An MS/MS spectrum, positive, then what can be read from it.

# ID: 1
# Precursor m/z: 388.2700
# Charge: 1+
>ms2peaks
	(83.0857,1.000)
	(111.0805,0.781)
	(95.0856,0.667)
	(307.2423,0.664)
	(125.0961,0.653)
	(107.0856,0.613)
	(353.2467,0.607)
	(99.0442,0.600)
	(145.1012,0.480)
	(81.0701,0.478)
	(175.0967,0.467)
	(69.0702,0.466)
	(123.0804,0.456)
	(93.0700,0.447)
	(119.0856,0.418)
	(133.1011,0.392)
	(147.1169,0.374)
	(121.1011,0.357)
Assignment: Ion formula probably C20H38NO6+. Another ion of the same compound would help confirm this. Estimated probability 0.78. It comes off at 165 s.
Annotated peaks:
m/z 69.0702 C5H9+
m/z 81.0701 C6H9+
m/z 83.0857 C6H11+
m/z 93.0700 C7H9+
m/z 95.0856 C7H11+
m/z 99.0442 C5H7O2+
m/z 107.0856 C8H11+
m/z 111.0805 C7H11O+
m/z 119.0856 C9H11+
m/z 121.1011 C9H13+
m/z 123.0804 C8H11O+
m/z 125.0961 C8H13O+
m/z 133.1011 C10H13+
m/z 145.1012 C11H13+
m/z 147.1169 C11H15+
m/z 175.0967 C8H15O4+

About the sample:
Source: Homo sapiens
Acquired on: Q Exactive
Method: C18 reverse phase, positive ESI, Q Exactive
Extract: ethanol-water (9:1)
Material: feces
Time: day 2
Repository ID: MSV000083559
